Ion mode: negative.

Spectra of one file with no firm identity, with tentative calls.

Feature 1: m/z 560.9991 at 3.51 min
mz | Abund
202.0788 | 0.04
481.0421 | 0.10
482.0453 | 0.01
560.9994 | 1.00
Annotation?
C24H17O10S3-; most likely C24H18O10S3 as [M-H]-. No structure assigned. Likely class: Benzene and substituted derivatives. This scan alone may not settle the call.
Ranked candidates for C24H18O10S3 [M-H]-: O=S(=O)(O)c1ccc(Oc2ccc(S(=O)(=O)c3ccc(Oc4ccc(S(=O)(=O)O)cc4)cc3)cc2)cc1 (in silico) (0.15); not listed (0.85)
Fragment ions: 481.0421 C24H17O7S2-; 560.9994 C24H17O10S3- precursor

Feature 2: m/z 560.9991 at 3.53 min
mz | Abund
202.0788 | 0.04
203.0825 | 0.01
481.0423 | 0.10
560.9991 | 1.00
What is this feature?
C24H17O10S3-; most likely C24H18O10S3 as [M-H]-. No structure assigned. Likely class: Benzene and substituted derivatives. This scan alone may not settle the call.
Ranked candidates for C24H18O10S3 [M-H]-: O=S(=O)(O)c1ccc(Oc2ccc(S(=O)(=O)c3ccc(Oc4ccc(S(=O)(=O)O)cc4)cc3)cc2)cc1 (in silico) (0.15); not listed (0.85)
Fragment ions: 481.0423 C24H17O7S2-; 560.9991 C24H17O10S3- precursor

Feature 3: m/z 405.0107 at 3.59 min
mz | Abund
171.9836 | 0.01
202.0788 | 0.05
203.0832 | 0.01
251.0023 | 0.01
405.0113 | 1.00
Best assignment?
Tentative composition C18H13O7S2-.
Ranked candidates for C18H14O7S2 [M-H]-: O=S(=O)(O)c1ccc(Oc2ccc(S(=O)(=O)c3ccc(O)cc3)cc2)cc1 (in silico) (0.10); O=S(=O)(O)c1ccc(OS(=O)(=O)c2ccc(Oc3ccccc3)cc2)cc1 (in silico) (0.04); not listed (0.86)
Fragment ions: 171.9836 C6H4O4S-•; 251.0023 C11H7O5S-; 405.0113 C18H13O7S2- precursor

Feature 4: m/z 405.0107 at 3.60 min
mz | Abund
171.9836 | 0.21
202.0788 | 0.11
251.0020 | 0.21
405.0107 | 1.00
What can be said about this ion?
Tentative composition C18H13O7S2-.
Ranked candidates for C18H14O7S2 [M-H]-: O=S(=O)(O)c1ccc(Oc2ccc(S(=O)(=O)c3ccc(O)cc3)cc2)cc1 (in silico) (0.10); O=S(=O)(O)c1ccc(OS(=O)(=O)c2ccc(Oc3ccccc3)cc2)cc1 (in silico) (0.04); not listed (0.86)
Fragment ions: 171.9836 C6H4O4S-•; 251.0020 C11H7O5S-; 405.0107 C18H13O7S2- precursor

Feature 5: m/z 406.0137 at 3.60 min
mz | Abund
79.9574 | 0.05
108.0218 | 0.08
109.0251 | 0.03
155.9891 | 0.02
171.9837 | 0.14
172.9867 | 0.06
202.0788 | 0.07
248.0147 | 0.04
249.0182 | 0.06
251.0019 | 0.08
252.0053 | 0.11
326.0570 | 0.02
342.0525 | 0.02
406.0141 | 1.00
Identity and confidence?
C18H13O7S2-; most likely C18H14O7S2 as [M-H]-. No structure assigned. Likely class: Benzene and substituted derivatives. What was isolated is the M+1 isotope of that ion.

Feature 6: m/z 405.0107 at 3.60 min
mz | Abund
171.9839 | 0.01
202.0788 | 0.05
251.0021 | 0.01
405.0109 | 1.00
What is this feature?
Tentative composition C18H13O7S2-.
Ranked candidates for C18H14O7S2 [M-H]-: O=S(=O)(O)c1ccc(Oc2ccc(S(=O)(=O)c3ccc(O)cc3)cc2)cc1 (in silico) (0.10); O=S(=O)(O)c1ccc(OS(=O)(=O)c2ccc(Oc3ccccc3)cc2)cc1 (in silico) (0.04); not listed (0.86)
Fragment ions: 171.9839 C6H4O4S-•; 251.0021 C11H7O5S-; 405.0109 C18H13O7S2- precursor

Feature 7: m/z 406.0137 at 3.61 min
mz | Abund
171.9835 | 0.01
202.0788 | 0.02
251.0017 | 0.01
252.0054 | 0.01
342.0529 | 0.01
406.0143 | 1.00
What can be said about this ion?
C18H13O7S2-; most likely C18H14O7S2 as [M-H]-. No structure assigned. Likely class: Benzene and substituted derivatives. What was isolated is the M+1 isotope of that ion.

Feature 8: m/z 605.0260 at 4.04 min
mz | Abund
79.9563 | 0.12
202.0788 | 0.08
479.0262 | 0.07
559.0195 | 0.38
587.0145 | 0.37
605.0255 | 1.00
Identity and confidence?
Precursor loses H2O to 587.0145, CH2O2 to 559.0195. No formula scored well. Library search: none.

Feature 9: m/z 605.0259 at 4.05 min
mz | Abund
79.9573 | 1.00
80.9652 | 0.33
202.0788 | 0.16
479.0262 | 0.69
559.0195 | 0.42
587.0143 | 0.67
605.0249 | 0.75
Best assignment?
Precursor loses H2O to 587.0143, CH2O2 to 559.0195. No formula scored well. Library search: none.

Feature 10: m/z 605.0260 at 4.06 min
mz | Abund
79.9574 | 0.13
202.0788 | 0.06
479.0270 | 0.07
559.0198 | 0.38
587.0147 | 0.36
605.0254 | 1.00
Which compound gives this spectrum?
Precursor loses H2O to 587.0147, CH2O2 to 559.0198. No formula scored well. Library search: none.

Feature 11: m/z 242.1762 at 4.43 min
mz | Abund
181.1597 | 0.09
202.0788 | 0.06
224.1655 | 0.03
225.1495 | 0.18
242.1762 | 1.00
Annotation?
C13H24NO3-; most likely C13H25NO3 as [M-H]-. No structure assigned.
Ranked candidates for C13H25NO3 [M-H]-: 2-amino-4-oxotridecanoic acid, CCCCCCCCCC(=O)CC(N)C(=O)O (0.22); 2-amino-8-oxotridecanoic acid, CCCCCC(=O)CCCCCC(N)C(=O)O (0.08); not listed (0.70)
Fragment ions: 181.1597 C12H21O-; 224.1655 C13H22NO2-; 225.1495 C13H21O3-; 242.1762 C13H24NO3- precursor

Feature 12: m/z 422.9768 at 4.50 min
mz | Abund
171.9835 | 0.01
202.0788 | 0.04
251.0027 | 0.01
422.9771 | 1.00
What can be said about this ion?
C18H12ClO6S2-; most likely C18H13ClO6S2 as [M-H]-. No structure assigned. Likely class: Benzene and substituted derivatives. This scan alone may not settle the call.
Ranked candidates for C18H13ClO6S2 [M-H]-: O=S(=O)(O)c1ccc(Oc2ccc(S(=O)(=O)c3ccc(Cl)cc3)cc2)cc1 (in silico) (0.19); not listed (0.81)
Fragment ions: 171.9835 C6H4O4S-•; 251.0027 C11H7O5S-; 422.9771 C18H12ClO6S2- precursor

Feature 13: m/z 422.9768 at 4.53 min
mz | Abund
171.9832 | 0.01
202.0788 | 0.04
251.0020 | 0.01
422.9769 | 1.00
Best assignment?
C18H12ClO6S2-; most likely C18H13ClO6S2 as [M-H]-. No structure assigned. Likely class: Benzene and substituted derivatives. This scan alone may not settle the call.
Ranked candidates for C18H13ClO6S2 [M-H]-: O=S(=O)(O)c1ccc(Oc2ccc(S(=O)(=O)c3ccc(Cl)cc3)cc2)cc1 (in silico) (0.19); not listed (0.81)
Fragment ions: 171.9832 C6H4O4S-•; 251.0020 C11H7O5S-; 422.9769 C18H12ClO6S2- precursor

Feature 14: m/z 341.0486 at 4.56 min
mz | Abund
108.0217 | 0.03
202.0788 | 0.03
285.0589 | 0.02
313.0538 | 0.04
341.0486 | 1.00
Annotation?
C18H13O5S-; most likely C18H14O5S as [M-H]-. No structure assigned. This scan alone may not settle the call.
Ranked candidates for C18H14O5S [M-H]-: 4-[4-(4-hydroxyphenyl)sulfonylphenoxy]phenol, O=S(=O)(c1ccc(O)cc1)c1ccc(Oc2ccc(O)cc2)cc1 (0.32); not listed (0.68)
Fragment ions: 108.0217 C6H4O2-•; 285.0589 C16H13O3S-; 313.0538 C17H13O4S-; 341.0486 C18H13O5S- precursor

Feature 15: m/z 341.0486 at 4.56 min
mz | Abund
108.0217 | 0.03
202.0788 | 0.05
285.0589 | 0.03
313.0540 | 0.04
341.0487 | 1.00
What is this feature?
C18H13O5S-; most likely C18H14O5S as [M-H]-. No structure assigned. This scan alone may not settle the call.
Ranked candidates for C18H14O5S [M-H]-: 4-[4-(4-hydroxyphenyl)sulfonylphenoxy]phenol, O=S(=O)(c1ccc(O)cc1)c1ccc(Oc2ccc(O)cc2)cc1 (0.32); not listed (0.68)
Fragment ions: 108.0217 C6H4O2-•; 285.0589 C16H13O3S-; 313.0540 C17H13O4S-; 341.0487 C18H13O5S- precursor

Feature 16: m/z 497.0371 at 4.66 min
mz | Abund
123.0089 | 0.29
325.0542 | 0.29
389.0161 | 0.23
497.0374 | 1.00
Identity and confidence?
Tentatively O=S(=O)(c1ccc(-c2ccc(S(=O)(=O)c3cc(O)ccc3O)cc2)cc1)c1cc(O)ccc1O (C24H18O8S2, [M-H]-).
Ranked candidates for C24H18O8S2 [M-H]-: O=S(=O)(c1ccc(-c2ccc(S(=O)(=O)c3cc(O)ccc3O)cc2)cc1)c1cc(O)ccc1O (0.66); not listed (0.34)
Fragment ions: 325.0542 C18H13O4S-; 389.0161 C18H13O6S2-; 497.0374 C24H17O8S2- precursor

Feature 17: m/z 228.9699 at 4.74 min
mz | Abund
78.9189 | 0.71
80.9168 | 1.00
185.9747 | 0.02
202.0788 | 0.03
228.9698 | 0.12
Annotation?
Composition C8H7BrNO2-; not identified further. What was isolated is the M+1 isotope of that ion.

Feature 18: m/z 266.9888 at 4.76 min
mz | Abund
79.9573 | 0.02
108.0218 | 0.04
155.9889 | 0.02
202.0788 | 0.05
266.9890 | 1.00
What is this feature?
C12H8ClO3S-; most likely C12H9ClO3S as [M-H]-. No structure assigned. Likely class: Benzene and substituted derivatives.
Ranked candidates for C12H9ClO3S [M-H]-: 4-(4-chlorophenyl)sulfonylphenol, O=S(=O)(c1ccc(O)cc1)c1ccc(Cl)cc1 (0.16); 2-(4-chlorophenyl)sulfonylphenol, O=S(=O)(c1ccc(Cl)cc1)c1ccccc1O (in silico) (0.04); not listed (0.80)
Fragment ions: 108.0218 C6H4O2-•; 155.9889 C6H4O3S-•; 266.9890 C12H8ClO3S- precursor

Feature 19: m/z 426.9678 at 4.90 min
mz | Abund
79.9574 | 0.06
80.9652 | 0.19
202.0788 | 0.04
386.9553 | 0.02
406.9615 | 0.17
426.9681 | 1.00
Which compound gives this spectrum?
Reads as inorganic or metal-containing ion.

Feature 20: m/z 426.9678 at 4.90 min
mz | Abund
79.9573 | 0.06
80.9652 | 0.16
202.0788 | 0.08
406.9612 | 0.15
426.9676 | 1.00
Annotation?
Reads as inorganic or metal-containing ion.

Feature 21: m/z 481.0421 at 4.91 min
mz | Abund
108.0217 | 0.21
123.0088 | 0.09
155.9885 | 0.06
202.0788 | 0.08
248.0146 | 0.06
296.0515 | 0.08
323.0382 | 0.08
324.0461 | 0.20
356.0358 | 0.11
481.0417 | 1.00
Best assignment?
Tentatively O=S(=O)(c1ccc(O)cc1)c1ccc(Oc2ccc(S(=O)(=O)c3ccc(O)cc3)cc2)cc1 (C24H18O7S2, [M-H]-). Likely class: Benzene and substituted derivatives.
Ranked candidates for C24H18O7S2 [M-H]-: O=S(=O)(c1ccc(O)cc1)c1ccc(Oc2ccc(S(=O)(=O)c3ccc(O)cc3)cc2)cc1 (0.53); O=S(=O)(c1ccc(Oc2ccc(S(=O)(=O)c3ccccc3O)cc2)cc1)c1ccccc1O (0.04); not listed (0.43)
Fragment ions: 108.0217 C6H4O2-•; 155.9885 C6H4O3S-•; 248.0146 C12H8O4S-•; 296.0515 C17H12O3S-•; 323.0382 C18H11O4S-; 324.0461 C18H12O4S-•; 356.0358 C18H12O6S-•; 481.0417 C24H17O7S2- precursor

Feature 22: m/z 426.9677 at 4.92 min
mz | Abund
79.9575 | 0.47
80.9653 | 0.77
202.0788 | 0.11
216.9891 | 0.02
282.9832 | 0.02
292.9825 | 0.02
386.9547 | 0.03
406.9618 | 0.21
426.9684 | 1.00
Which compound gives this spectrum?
Reads as inorganic or metal-containing ion.

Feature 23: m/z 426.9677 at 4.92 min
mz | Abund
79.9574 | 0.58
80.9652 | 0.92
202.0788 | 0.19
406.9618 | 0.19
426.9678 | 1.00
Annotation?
Reads as inorganic or metal-containing ion.

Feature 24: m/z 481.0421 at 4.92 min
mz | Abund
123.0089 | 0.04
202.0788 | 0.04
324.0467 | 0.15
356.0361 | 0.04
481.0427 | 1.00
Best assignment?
C24H17O7S2-; most likely C24H18O7S2 as [M-H]-. No structure assigned. Likely class: Benzene and substituted derivatives.
Ranked candidates for C24H18O7S2 [M-H]-: O=S(=O)(c1ccc(O)cc1)c1ccc(Oc2ccc(S(=O)(=O)c3ccc(O)cc3)cc2)cc1 (0.24); O=S(=O)(Oc1ccccc1)c1ccc(Oc2ccc(S(=O)(=O)Oc3ccccc3)cc2)cc1 (in silico) (0.04); O=S(=O)(c1ccc(Oc2ccc(S(=O)(=O)c3cccc(O)c3)cc2)cc1)c1cccc(O)c1 (0.04); not listed (0.68)
Fragment ions: 324.0467 C18H12O4S-•; 356.0361 C18H12O6S-•; 481.0427 C24H17O7S2- precursor

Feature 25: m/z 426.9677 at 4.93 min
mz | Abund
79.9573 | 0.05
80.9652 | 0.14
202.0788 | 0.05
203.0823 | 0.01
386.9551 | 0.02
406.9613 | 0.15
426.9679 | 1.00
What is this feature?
Reads as inorganic or metal-containing ion.

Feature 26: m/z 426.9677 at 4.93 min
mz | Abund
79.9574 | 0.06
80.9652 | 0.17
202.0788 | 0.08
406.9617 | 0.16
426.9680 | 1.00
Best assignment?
Reads as inorganic or metal-containing ion.

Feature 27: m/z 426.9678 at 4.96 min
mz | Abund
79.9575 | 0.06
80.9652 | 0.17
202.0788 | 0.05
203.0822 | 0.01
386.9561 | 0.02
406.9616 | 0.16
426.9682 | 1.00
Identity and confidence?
Reads as inorganic or metal-containing ion.

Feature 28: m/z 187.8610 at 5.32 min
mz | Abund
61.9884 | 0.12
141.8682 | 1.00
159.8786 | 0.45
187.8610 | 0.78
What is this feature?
Reads as inorganic or metal-containing ion.

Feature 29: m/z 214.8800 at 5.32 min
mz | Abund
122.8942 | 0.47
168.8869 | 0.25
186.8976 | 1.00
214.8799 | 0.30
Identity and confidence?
Reads as inorganic or metal-containing ion.
